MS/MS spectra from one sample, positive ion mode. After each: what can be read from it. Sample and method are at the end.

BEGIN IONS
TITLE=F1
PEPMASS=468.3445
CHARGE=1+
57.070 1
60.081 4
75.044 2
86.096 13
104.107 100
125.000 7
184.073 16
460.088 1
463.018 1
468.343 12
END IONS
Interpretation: Probably LPC O-15:0, C23H50NO6P, as [M+H]+. Estimated probability 0.73. Elutes at 6.2 min.
Fragment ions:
60.081 C3H10N+
86.096 C5H12N+
104.107 C5H14NO+
125.000 C2H6O4P+
184.073 C5H15NO4P+
468.343 C23H51NO6P+ (precursor)

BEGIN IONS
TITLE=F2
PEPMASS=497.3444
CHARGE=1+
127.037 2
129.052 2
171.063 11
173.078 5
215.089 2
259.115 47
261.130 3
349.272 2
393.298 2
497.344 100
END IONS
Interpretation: Ion formula probably C26H50NaO7+. Estimated probability 0.65. Elutes at 6.2 min.
Fragment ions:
127.037 C4H8NaO3+
129.052 C4H10NaO3+
171.063 C6H12NaO4+
173.078 C6H14NaO4+
215.089 C8H16NaO5+
259.115 C10H20NaO6+
261.130 C10H22NaO6+
349.272 C20H38NaO3+ (C6H12O4 lost)
497.344 C26H50NaO7+ (precursor)

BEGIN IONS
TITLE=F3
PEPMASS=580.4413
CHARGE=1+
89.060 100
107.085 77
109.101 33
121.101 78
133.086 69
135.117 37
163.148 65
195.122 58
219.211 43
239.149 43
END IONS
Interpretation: C30H62NO9+; most likely C30H58O9 as [M+NH4]+. No structure assigned. Estimated probability 0.72. Elutes at 6.2 min.
Fragment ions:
89.060 C4H9O2+
107.085 C8H11+
109.101 C8H13+
121.101 C9H13+
133.086 C6H13O3+
135.117 C10H15+
163.148 C12H19+
195.122 C8H19O5+
219.211 C16H27+
239.149 C10H23O6+

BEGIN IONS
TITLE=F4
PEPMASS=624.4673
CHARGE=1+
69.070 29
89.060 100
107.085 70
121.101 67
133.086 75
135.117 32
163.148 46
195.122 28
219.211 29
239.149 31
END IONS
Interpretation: C32H66NO10+; most likely C32H62O10 as [M+NH4]+. No structure assigned. Estimated probability 0.71. Elutes at 6.2 min.
Fragment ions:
69.070 C5H9+
89.060 C4H9O2+
107.085 C8H11+
121.101 C9H13+
133.086 C6H13O3+
135.117 C10H15+
163.148 C12H19+
195.122 C8H19O5+
219.211 C16H27+
239.149 C10H23O6+

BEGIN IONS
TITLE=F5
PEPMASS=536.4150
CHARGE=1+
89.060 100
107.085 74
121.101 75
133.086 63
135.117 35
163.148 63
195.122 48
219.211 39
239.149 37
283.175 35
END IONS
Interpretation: C28H58NO8+; most likely C28H54O8 as [M+NH4]+. No structure assigned. Estimated probability 0.76. Elutes at 6.2 min.
Fragment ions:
107.085 C8H11+
121.101 C9H13+
135.117 C10H15+
163.148 C12H19+
195.122 C8H19O5+
219.211 C16H27+
239.149 C10H23O6+
283.175 C12H27O7+

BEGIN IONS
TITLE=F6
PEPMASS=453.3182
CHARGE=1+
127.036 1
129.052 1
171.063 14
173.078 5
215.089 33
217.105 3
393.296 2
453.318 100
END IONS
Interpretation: Ion formula probably C24H46NaO6+. Estimated probability 0.64. Elutes at 6.2 min.
Fragment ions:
171.063 C6H12NaO4+
173.078 C6H14NaO4+
215.089 C8H16NaO5+
217.105 C8H18NaO5+
393.296 C22H42NaO4+ (C2H4O2 lost)
453.318 C24H46NaO6+ (precursor)

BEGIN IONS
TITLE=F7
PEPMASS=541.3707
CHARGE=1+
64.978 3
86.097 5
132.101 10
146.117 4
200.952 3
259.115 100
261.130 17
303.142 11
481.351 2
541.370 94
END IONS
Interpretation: Ion formula probably C28H54NaO8+. This scan alone may not settle the call. Estimated probability 0.70. Elutes at 6.2 min.
Fragment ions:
259.115 C10H20NaO6+
261.130 C10H22NaO6+
303.142 C12H24NaO7+
541.370 C28H54NaO8+ (precursor)
Ranked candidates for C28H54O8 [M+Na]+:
0.07 CCCCCCCCCCCCCCCC(=O)OCCOCCOCCOCCOCCC(=O)OC
0.03 CCCCCCCCCCCCCCCC(=O)OCCOCCOCCOCCOCCOC(C)=O
0.90 none of these

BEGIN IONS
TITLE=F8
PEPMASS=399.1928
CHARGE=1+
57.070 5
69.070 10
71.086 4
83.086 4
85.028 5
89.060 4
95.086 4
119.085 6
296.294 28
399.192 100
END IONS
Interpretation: Ion formula probably C25H28NaO3+. This ion alone may not settle the call. Estimated probability 0.82. Elutes at 6.2 min.
Fragment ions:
57.070 C4H9+
69.070 C5H9+
71.086 C5H11+
83.086 C6H11+
85.028 C4H5O2+
95.086 C7H11+
119.085 C9H11+
399.192 C25H28NaO3+ (precursor)

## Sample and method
Source given for the study: environmental samples
MS platform: Q Exactive
Sample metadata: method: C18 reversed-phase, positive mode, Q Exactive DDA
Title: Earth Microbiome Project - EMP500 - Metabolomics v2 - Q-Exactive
